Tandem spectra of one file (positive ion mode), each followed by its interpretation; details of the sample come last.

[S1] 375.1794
peak 97.0649 I=54 <C6H9O+>
peak 123.0806 I=49 <C8H11O+>
peak 269.1539 I=65 <C18H21O2+ (C3H6O4 lost)>
peak 283.1331 I=59 <C18H19O3+ (C3H8O3 lost)>
peak 297.1493 I=69 <C19H21O3+ (C2H6O3 lost)>
peak 315.1582 I=58 <C19H23O4+ (C2H4O2 lost)>
peak 343.1540 I=101 <C20H23O5+ (CH4O lost)>
peak 357.1684 I=80
peak 357.2064 I=84
peak 375.1783 I=1000 <C21H27O6+ precursor>
Result: Ion formula probably C21H27O6+. (p = 0.54). tR 8.9 min.

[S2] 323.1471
peak 123.0414 I=67 <C5H8NaO2+>
peak 123.0804 I=55 <C8H11O+>
peak 177.0890 I=51 <C9H14NaO2+ (C6H10O4 lost)>
peak 193.0836 I=61 <C9H14NaO3+ (C6H10O3 lost)>
peak 207.1015 I=55 <C12H15O3+ (C3H9NaO3 lost)>
peak 209.0785 I=57 <C9H14NaO4+ (C6H10O2 lost)>
peak 231.1019 I=53 <C14H15O3+ (CH9NaO3 lost)>
peak 235.1304 I=97 <C12H20NaO3+ (C3H4O3 lost)>
peak 265.1051 I=193 <C12H18NaO5+ (C3H6O lost)>
peak 323.1468 I=1000 <C15H24NaO6+ precursor>
Result: Ion formula probably C15H24NaO6+. (p = 0.58). tR 9.2 min.

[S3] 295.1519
peak 90.9766 I=569
peak 95.0854 I=118 <C7H11+>
peak 123.0416 I=343 <C5H8NaO2+ (C9H16O3 lost)>
peak 123.0804 I=252 <C8H11O+ (C6H13NaO4 lost)>
peak 158.9638 I=250
peak 179.0678 I=354 <C8H12NaO3+ (C6H12O2 lost)>
peak 195.0993 I=350 <C9H16NaO3+ (C5H8O2 lost)>
peak 237.1097 I=838 <C11H18NaO4+ (C3H6O lost)>
peak 250.2166 I=542
peak 295.1519 I=1000 <C14H24NaO5+ precursor>
Result: Ion formula probably C14H24NaO5+. (p = 0.54). tR 9.4 min.

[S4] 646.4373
peak 89.0598 I=176 <C4H9O2+>
peak 101.0598 I=45 <C5H9O2+>
peak 123.0416 I=86
peak 123.0801 I=40 <C8H11O+>
peak 133.0860 I=120 <C6H13O3+>
peak 140.0680 I=62
peak 145.1008 I=41 <C11H13+>
peak 171.1380 I=1000 <C10H19O2+>
peak 407.8726 I=41
peak 489.1275 I=53
Result: Tentatively CCCCCCCC(=O)OCCOCCOCCOCCOCCOCCOCCOCCOCCOCCOCCO (C30H60O13, [M+NH4]+). (p = 0.70). tR 9.3 min.
Candidates for C30H60O13 [M+NH4]+, with the chance of each: CCCCCCCC(=O)OCCOCCOCCOCCOCCOCCOCCOCCOCCOCCOCCO: 0.70; CCCCC(CC)C(=O)OCCOCCOCCOCCOCCOCCOCCOCCOCCOCCOCCO: 0.07; none of these: 0.23

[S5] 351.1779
peak 107.0855 I=128 <C8H11+>
peak 109.1013 I=124 <C8H13+>
peak 123.0416 I=300 <C5H8NaO2+>
peak 123.0806 I=157 <C8H11O+>
peak 179.0686 I=144 <C8H12NaO3+ (C9H16O3 lost)>
peak 235.0938 I=190 <C11H16NaO4+ (C6H12O2 lost)>
peak 237.1093 I=154 <C11H18NaO4+ (C6H10O2 lost)>
peak 293.1363 I=709 <C14H22NaO5+ (C3H6O lost)>
peak 333.2070 I=140
peak 351.1767 I=1000 <C17H28NaO6+ precursor>
Result: Ion C17H28NaO6+, likely [M+Na]+ of C17H28O6; structure open. This scan alone may not settle the call. (p = 0.82). tR 9.5 min.

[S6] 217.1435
peak 79.0544 I=63 <C6H7+ (C5H14O4 lost)>
peak 83.0857 I=163 <C6H11+ (C5H10O4 lost)>
peak 93.0699 I=75 <C7H9+ (C4H12O4 lost)>
peak 97.1012 I=698 <C7H13+ (C4H8O4 lost)>
peak 107.0855 I=283 <C8H11+ (C3H10O4 lost)>
peak 125.0961 I=1000 <C8H13O+ (C3H8O3 lost)>
peak 135.0804 I=222 <C9H11O+ (C2H10O3 lost)>
peak 153.0910 I=205 <C9H13O2+ (C2H8O2 lost)>
peak 157.1223 I=98 <C9H17O2+ (piece *CCCCCCCC(=O)OC)>
peak 203.1277 I=606 <C10H19O4+ (CH2 lost)>
Result: [M+H]+ of C11H20O4, probably Dimethyl azelate, COC(=O)CCCCCCCC(=O)OC. Class: Fatty Acyls. (p = 0.71). tR 9.3 min.
Candidates for C11H20O4 [M+H]+, with the chance of each: Dimethyl azelate, COC(=O)CCCCCCCC(=O)OC: 0.71; 10-Methoxy-10-oxodecanoic acid, COC(=O)CCCCCCCCC(=O)O: 0.04; none of these: 0.25

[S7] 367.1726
peak 107.0854 I=86 <C8H11+>
peak 121.0625 I=282 <C6H10NaO+>
peak 121.1011 I=93 <C9H13+>
peak 123.0416 I=1000 <C5H8NaO2+>
peak 123.0802 I=179 <C8H11O+>
peak 137.0573 I=667 <C6H10NaO2+>
peak 179.0682 I=221 <C8H12NaO3+ (C9H16O4 lost)>
peak 193.0844 I=140 <C9H14NaO3+ (C8H14O4 lost)>
peak 237.1098 I=698 <C11H18NaO4+ (C6H10O3 lost)>
peak 293.1359 I=129 <C14H22NaO5+ (C3H6O2 lost)>
Result: Ion C17H28NaO7+, likely [M+Na]+ of C17H28O7; structure open. (p = 0.79). tR 9.5 min.

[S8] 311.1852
peak 111.0440 I=48 <C6H7O2+>
peak 123.0416 I=52
peak 153.0546 I=88 <C8H9O3+ (C9H18O2 lost)>
peak 181.0496 I=47 <C9H9O4+ (C8H18O lost)>
peak 191.1065 I=47 <C12H15O2+ (C5H12O3 lost)>
peak 209.1172 I=1000 <C12H17O3+ (C5H10O2 lost)>
peak 237.1120 I=896 <C13H17O4+ (C4H10O lost)>
peak 255.1226 I=177 <C13H19O5+ (C4H8 lost)>
peak 293.1757 I=75 <C17H25O4+ (H2O lost)>
peak 311.1853 I=55 <C17H27O5+ precursor>
Result: Ion C17H27O5+, likely [M+H]+ of C17H26O5; structure open. (p = 0.83). tR 9.3 min.

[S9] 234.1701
peak 97.1012 I=235 <C7H13+ (C4H11NO4 lost)>
peak 107.0856 I=122 <C8H11+ (C3H13NO4 lost)>
peak 125.0962 I=442 <C8H13O+ (C3H11NO3 lost)>
peak 135.0805 I=145 <C9H11O+ (C2H13NO3 lost)>
peak 153.0912 I=168 <C9H13O2+ (C2H11NO2 lost)>
peak 174.0908 I=61
peak 202.0863 I=58
peak 203.1278 I=1000 <C10H19O4+ (CH5N lost)>
peak 217.1431 I=67 <C11H21O4+ (NH3 lost)>
peak 220.0970 I=162
Result: Tentatively Dimethyl azelate, COC(=O)CCCCCCCC(=O)OC (C11H20O4, [M+NH4]+). Class: Fatty Acyls. (p = 0.50). tR 9.3 min.
Candidates for C11H20O4 [M+NH4]+, with the chance of each: Dimethyl azelate, COC(=O)CCCCCCCC(=O)OC: 0.50; 10-Methoxy-10-oxodecanoic acid, COC(=O)CCCCCCCCC(=O)O: 0.06; none of these: 0.44

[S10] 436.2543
peak 95.0493 I=216 <C6H7O+>
peak 95.0856 I=221 <C7H11+>
peak 97.0648 I=655 <C6H9O+>
peak 99.0440 I=1000 <C5H7O2+>
peak 101.0598 I=271 <C5H9O2+>
peak 109.0650 I=161 <C7H9O+>
peak 111.0807 I=216 <C7H11O+>
peak 113.0598 I=390 <C6H9O2+>
peak 115.0753 I=170 <C6H11O2+>
peak 123.0804 I=295 <C8H11O+>
Result: Ion C20H38NO9+, likely [M+NH4]+ of C20H34O9; structure open. (p = 0.84). tR 9.3 min.

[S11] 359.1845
peak 95.0855 I=89 <C7H11+>
peak 97.0649 I=127 <C6H9O+>
peak 119.0856 I=77 <C9H11+>
peak 123.0416 I=250
peak 123.0806 I=84 <C8H11O+>
peak 281.1532 I=76 <C19H21O2+ (C2H6O3 lost)>
peak 299.1638 I=79 <C19H23O3+ (C2H4O2 lost)>
peak 327.1589 I=119 <C20H23O4+ (CH4O lost)>
peak 341.1734 I=109
peak 359.1834 I=1000 <C21H27O5+ precursor>
Result: Ion formula probably C21H27O5+. May be an in-source fragment. (p = 0.88). tR 9.2 min.

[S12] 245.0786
peak 101.0598 I=122 <C5H9O2+ (C7H5NaO2 lost)>
peak 109.0650 I=140 <C7H9O+ (C5H5NaO3 lost)>
peak 157.1010 I=143
peak 169.0861 I=149 <C9H13O3+ (C3HNaO lost)>
peak 185.0956 I=159
peak 185.1325 I=132
peak 199.1116 I=100
peak 203.1057 I=121
peak 227.1072 I=100
peak 245.0788 I=1000 <C12H14NaO4+ precursor>
Result: Ion C12H14NaO4+, likely [M+Na]+ of C12H14O4; structure open. (p = 0.82). tR 9.0 min.

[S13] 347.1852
peak 199.1116 I=129 <C14H15O+ (C6H12O4 lost)>
peak 269.1547 I=161 <C18H21O2+ (C2H6O3 lost)>
peak 283.1693 I=161 <C19H23O2+ (CH2O2 + H2O lost)>
peak 287.1279 I=257 <C17H19O4+ (C3H8O lost)>
peak 287.1644 I=165 <C18H23O3+ (C2H4O2 lost)>
peak 301.1799 I=174 <C19H25O3+ (CH2O2 lost)>
peak 311.1643 I=175 <C20H23O3+ (2 H2O lost)>
peak 315.1572 I=350
peak 329.1743 I=331 <C20H25O4+ (H2O lost)>
peak 347.1837 I=1000 <C20H27O5+ precursor>
Result: Ion formula C20H27O5+; adduct and structure open. (p = 0.99). tR 8.8 min.

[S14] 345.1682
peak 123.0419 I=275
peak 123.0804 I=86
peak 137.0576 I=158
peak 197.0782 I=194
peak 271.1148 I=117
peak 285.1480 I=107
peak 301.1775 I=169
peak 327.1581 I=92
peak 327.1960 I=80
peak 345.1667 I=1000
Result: Losses from the precursor: H2O to 327.1581, CO2 to 301.1775, C2H4O2 to 285.1480. By mass alone: 123.0804 C8H11O+. No confident formula. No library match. tR 9.2 min.

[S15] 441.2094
peak 121.0627 I=156 <C6H10NaO+>
peak 123.0416 I=1000 <C5H8NaO2+>
peak 123.0805 I=142 <C8H11O+>
peak 137.0575 I=349 <C6H10NaO2+>
peak 179.0687 I=156 <C8H12NaO3+>
peak 193.0828 I=189 <C9H14NaO3+>
peak 197.0784 I=146 <C8H14NaO4+>
peak 237.1095 I=367 <C11H18NaO4+>
peak 251.1255 I=333 <C12H20NaO4+ (C8H14O5 lost)>
peak 311.1468 I=269 <C14H24NaO6+ (C6H10O3 lost)>
Result: Ion C20H34NaO9+, likely [M+Na]+ of C20H34O9; structure open. (p = 0.78). tR 9.4 min.

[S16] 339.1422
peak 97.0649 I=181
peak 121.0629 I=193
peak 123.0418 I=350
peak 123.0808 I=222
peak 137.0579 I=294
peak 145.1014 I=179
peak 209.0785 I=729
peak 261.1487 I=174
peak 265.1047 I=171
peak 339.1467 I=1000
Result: By mass alone: 145.1014 C11H13+, 123.0808 C8H11O+, 97.0649 C6H9O+. No confident formula. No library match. tR 9.0 min.

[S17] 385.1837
peak 97.0650 I=210 <C6H9O+>
peak 123.0417 I=1000 <C5H8NaO2+>
peak 123.0806 I=256 <C8H11O+>
peak 137.0575 I=499 <C6H10NaO2+>
peak 177.0888 I=169 <C9H14NaO2+>
peak 181.0847 I=249
peak 193.0835 I=156 <C9H14NaO3+ (C8H16O5 lost)>
peak 197.0785 I=387 <C8H14NaO4+ (C9H16O4 lost)>
peak 237.1097 I=583 <C11H18NaO4+ (C6H12O4 lost)>
peak 311.1474 I=266 <C14H24NaO6+ (C3H6O2 lost)>
Result: Ion formula probably C17H30NaO8+. (p = 0.62). tR 8.9 min.

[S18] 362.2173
peak 85.0650 I=241 <C5H9O+>
peak 95.0493 I=208 <C6H7O+>
peak 95.0856 I=272 <C7H11+>
peak 97.0648 I=1000 <C6H9O+>
peak 99.0441 I=958 <C5H7O2+>
peak 101.0597 I=509 <C5H9O2+>
peak 111.0804 I=453 <C7H11O+>
peak 113.0598 I=523 <C6H9O2+>
peak 115.0756 I=192 <C6H11O2+>
peak 123.0804 I=263 <C8H11O+>
Result: Ion C17H32NO7+, likely [M+NH4]+ of C17H28O7; structure open. (p = 0.83). tR 9.3 min.

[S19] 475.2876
peak 95.0857 I=24 <C7H11+>
peak 97.0648 I=22 <C6H9O+>
peak 107.0858 I=25 <C8H11+>
peak 109.0652 I=29 <C7H9O+>
peak 121.1012 I=24 <C9H13+>
peak 123.0417 I=124
peak 123.0807 I=38 <C8H11O+>
peak 137.0573 I=66
peak 197.0787 I=53
peak 475.2904 I=1000 <C28H43O4S+ precursor>
Result: Ion formula probably C28H43O4S+. (p = 0.65). tR 9.3 min.
Candidates for C28H42O4S [M+H]+, with the chance of each: Lunacalcipol, C=C1C(=CC=C2CCCC3(C)C(C(C)CC=CS(=O)(=O)C(C)(C)C)=CCC23)CC(O)CC1O: 0.46; none of these: 0.54

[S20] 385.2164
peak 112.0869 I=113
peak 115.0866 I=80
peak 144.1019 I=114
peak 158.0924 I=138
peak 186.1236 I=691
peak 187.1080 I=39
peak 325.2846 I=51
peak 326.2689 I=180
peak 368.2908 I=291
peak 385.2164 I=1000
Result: By mass alone: 158.0924 C6H12N3O2+, 144.1019 C7H14NO2+, 115.0866 C5H11N2O+, 112.0869 C5H10N3+. No confident formula. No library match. tR 9.4 min.

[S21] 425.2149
peak 123.0417 I=1000 <C5H8NaO2+>
peak 123.0810 I=204 <C8H11O+>
peak 137.0574 I=449 <C6H10NaO2+>
peak 177.0899 I=197
peak 179.0682 I=291 <C8H12NaO3+>
peak 181.0840 I=495 <C8H14NaO3+>
peak 193.0848 I=244
peak 195.0998 I=222 <C9H16NaO3+>
peak 237.1100 I=782 <C11H18NaO4+ (C9H16O4 lost)>
peak 295.1513 I=310 <C14H24NaO5+ (C6H10O3 lost)>
Result: Ion C20H34NaO8+, likely [M+Na]+ of C20H34O8; structure open. (p = 0.84). tR 9.2 min.

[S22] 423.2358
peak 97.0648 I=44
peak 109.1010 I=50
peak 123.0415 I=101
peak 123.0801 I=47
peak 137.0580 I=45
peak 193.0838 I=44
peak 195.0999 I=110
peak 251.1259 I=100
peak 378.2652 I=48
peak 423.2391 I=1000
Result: By mass alone: 123.0801 C8H11O+, 109.1010 C8H13+, 97.0648 C6H9O+. Formula candidates: C21H36NaO7+, score 0.18. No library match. tR 9.5 min.

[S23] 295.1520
peak 90.9767 I=162
peak 123.0419 I=149 <C5H8NaO2+ (C9H16O3 lost)>
peak 123.0803 I=77 <C8H11O+ (C6H13NaO4 lost)>
peak 158.9642 I=60
peak 179.0680 I=153 <C8H12NaO3+ (C6H12O2 lost)>
peak 195.0995 I=121 <C9H16NaO3+ (C5H8O2 lost)>
peak 207.0997 I=66 <C10H16NaO3+ (C4H8O2 lost)>
peak 217.1224 I=58 <C14H17O2+ (H7NaO3 lost)>
peak 237.1101 I=356 <C11H18NaO4+ (C3H6O lost)>
peak 295.1519 I=1000 <C14H24NaO5+ precursor>
Result: Ion formula probably C14H24NaO5+. (p = 0.54). tR 9.0 min.

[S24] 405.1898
peak 95.0856 I=60 <C7H11+>
peak 97.0650 I=78 <C6H9O+>
peak 109.0651 I=75 <C7H9O+>
peak 119.0861 I=71 <C9H11+>
peak 173.0965 I=67 <C12H13O+>
peak 225.1281 I=64
peak 327.1594 I=66 <C20H23O4+ (H7NaO3 lost)>
peak 373.1641 I=88
peak 387.1798 I=94
peak 405.1892 I=1000 <C20H30NaO7+ precursor>
Result: Ion C20H30NaO7+, likely [M+Na]+ of C20H30O7; structure open. This scan alone may not settle the call. (p = 0.82). tR 8.9 min.

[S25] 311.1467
peak 97.0650 I=181 <C6H9O+>
peak 109.1012 I=159 <C8H13+>
peak 123.0416 I=694 <C5H8NaO2+ (C9H16O4 lost)>
peak 123.0803 I=328 <C8H11O+ (C6H13NaO5 lost)>
peak 137.0576 I=227 <C6H10NaO2+ (C8H14O4 lost)>
peak 139.0750 I=145 <C8H11O2+ (C6H13NaO4 lost)>
peak 179.0677 I=190 <C8H12NaO3+ (C6H12O3 lost)>
peak 181.0836 I=270 <C8H14NaO3+ (C6H10O3 lost)>
peak 237.1098 I=659 <C11H18NaO4+ (C3H6O2 lost)>
peak 311.1481 I=1000 <C14H24NaO6+ precursor>
Result: Ion formula probably C14H24NaO6+. (p = 0.77). tR 9.2 min.

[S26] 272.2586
peak 86.0589 I=51
peak 100.0743 I=121
peak 104.0692 I=22
peak 139.0752 I=19
peak 167.1067 I=20
peak 195.1381 I=54
peak 213.1850 I=93 <C13H25O2+ (C3H9N lost)>
peak 254.2481 I=1000 <C16H32NO+ (H2O lost)>
peak 255.1588 I=18
peak 272.2591 I=397 <C16H34NO2+ precursor>
Result: Ion formula probably C16H34NO2+. This scan alone may not settle the call. (p = 0.80). tR 9.1 min.

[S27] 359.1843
peak 97.0647 I=61 <C6H9O+>
peak 123.0417 I=143
peak 137.0578 I=52
peak 230.1172 I=104
peak 258.1126 I=121
peak 281.1534 I=50 <C19H21O2+ (C2H6O3 lost)>
peak 299.1641 I=53 <C19H23O3+ (C2H4O2 lost)>
peak 313.1786 I=51
peak 341.1739 I=80 <C21H25O4+ (H2O lost)>
peak 359.1837 I=1000 <C21H27O5+ precursor>
Result: Ion formula probably C21H27O5+. This scan alone may not settle the call. (p = 0.90). tR 8.8 min.
Candidates, with the chance of each: COC(=O)C1=CCCC2C1(C)CCC(C)C21CC(c2ccoc2)OC1=O as [M+H]+: 0.12; COC1C(O)(C(C)C)CC2OC23C2(C)CCC4=C(COC4=O)C2CC2OC213 as [M+H-H2O]+: 0.04; picrasin B, COC1=C(C)C2CC(=O)OC3CC4C(C)CC(O)C(=O)C4(C)C(C1=O)C32C as [M+H-H2O]+: 0.04; COC1C23OC2CC2C4=C(CCC2(C)C3=CC2OC21C(C)C)C(=O)OC4 as [M+H]+: 0.03; none of these: 0.77

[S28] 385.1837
peak 97.0648 I=198 <C6H9O+>
peak 123.0416 I=1000 <C5H8NaO2+>
peak 123.0807 I=299 <C8H11O+>
peak 137.0575 I=557 <C6H10NaO2+>
peak 181.0839 I=184 <C8H14NaO3+>
peak 193.0836 I=196 <C9H14NaO3+ (C8H16O5 lost)>
peak 197.0784 I=500 <C8H14NaO4+ (C9H16O4 lost)>
peak 237.1093 I=655 <C11H18NaO4+ (C6H12O4 lost)>
peak 311.1446 I=284
peak 367.1886 I=243
Result: Ion formula probably C17H30NaO8+. (p = 0.62). tR 9.2 min.

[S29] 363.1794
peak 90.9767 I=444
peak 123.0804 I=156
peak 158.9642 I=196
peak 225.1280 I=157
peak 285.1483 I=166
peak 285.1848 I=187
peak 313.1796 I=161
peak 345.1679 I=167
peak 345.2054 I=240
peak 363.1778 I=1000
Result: Losses from the precursor: H2O to 345.1679. By mass alone: 123.0804 C8H11O+. No confident formula. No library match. tR 9.2 min.

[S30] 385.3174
peak 112.0869 I=76 <C5H10N3+>
peak 123.0416 I=152
peak 137.0575 I=79 <C6H7N3O+•>
peak 158.0926 I=82 <C6H12N3O2+>
peak 186.1235 I=418 <C8H16N3O2+ (C12H25NO lost)>
peak 237.1090 I=94
peak 326.2688 I=105 <C19H36NO3+ (CH5N3 lost)>
peak 368.2910 I=198 <C20H38N3O3+ (NH3 lost)>
peak 370.1921 I=70
peak 385.3170 I=1000 <C20H41N4O3+ precursor>
Result: Tentatively Ethyl lauroyl arginate, CCCCCCCCCCCC(=O)NC(CCCN=C(N)N)C(=O)OCC or a related isomer (C20H40N4O3, [M+H]+). (p = 0.51). tR 9.4 min.
Candidates for C20H40N4O3 [M+H]+, with the chance of each: Ethyl lauroyl arginate, CCCCCCCCCCCC(=O)NC(CCCN=C(N)N)C(=O)OCC: 0.37; none of these: 0.63

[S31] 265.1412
peak 105.0336 I=93 <C7H5O+ (C6H17NaO3 lost)>
peak 119.0856 I=44 <C9H11+ (C4H11NaO4 lost)>
peak 123.0806 I=51 <C8H11O+ (C5H11NaO3 lost)>
peak 145.1012 I=52 <C11H13+ (C2H9NaO4 lost)>
peak 159.1171 I=67 <C12H15+ (CH7NaO4 lost)>
peak 161.1326 I=43 <C12H17+ (CH5NaO4 lost)>
peak 191.1068 I=52 <C12H15O2+ (CH7NaO2 lost)>
peak 205.1224 I=84 <C13H17O2+ (H5NaO2 lost)>
peak 247.1696 I=164
peak 265.1412 I=1000 <C13H22NaO4+ precursor>
Result: Ion formula C13H22NaO4+; adduct and structure open. This ion alone may not settle the call. (p = 0.96). tR 9.0 min.

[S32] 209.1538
peak 84.9599 I=175
peak 93.0699 I=48 <C7H9+ (C6H12O2 lost)>
peak 107.0855 I=85 <C8H11+ (C5H10O2 lost)>
peak 121.1016 I=51 <C9H13+ (C4H8O2 lost)>
peak 135.0806 I=69 <C9H11O+ (C4H10O lost)>
peak 135.1171 I=55 <C10H15+ (C3H6O2 lost)>
peak 143.9966 I=52
peak 149.0963 I=126 <C10H13O+ (C3H8O lost)>
peak 193.1224 I=55 <C12H17O2+ (CH4 lost)>
peak 209.1537 I=1000 <C13H21O2+ precursor>
Result: Ion formula C13H21O2+; adduct and structure open. (p = 1.00). tR 9.1 min.

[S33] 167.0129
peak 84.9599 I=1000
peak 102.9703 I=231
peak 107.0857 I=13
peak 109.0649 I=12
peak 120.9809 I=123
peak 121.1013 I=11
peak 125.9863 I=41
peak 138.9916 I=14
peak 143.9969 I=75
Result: Reads as inorganic or metal-containing ion. (p = 0.80). tR 9.1 min.

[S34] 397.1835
peak 85.0648 I=269 <C5H9O+>
peak 123.0416 I=748 <C5H8NaO2+>
peak 137.0571 I=289 <C6H10NaO2+>
peak 193.0835 I=369 <C9H14NaO3+>
peak 207.0998 I=234 <C10H16NaO3+ (C8H14O5 lost)>
peak 209.0786 I=1000 <C9H14NaO4+ (C9H16O4 lost)>
peak 237.1100 I=620 <C11H18NaO4+ (C7H12O4 lost)>
peak 267.1198 I=207 <C12H20NaO5+ (C6H10O3 lost)>
peak 379.3143 I=410
peak 380.2700 I=630
Result: Ion C18H30NaO8+, likely [M+Na]+ of C18H30O8; structure open. (p = 0.81). tR 9.4 min.

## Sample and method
Source given for the study: environmental samples
MS platform: Q Exactive
Sample: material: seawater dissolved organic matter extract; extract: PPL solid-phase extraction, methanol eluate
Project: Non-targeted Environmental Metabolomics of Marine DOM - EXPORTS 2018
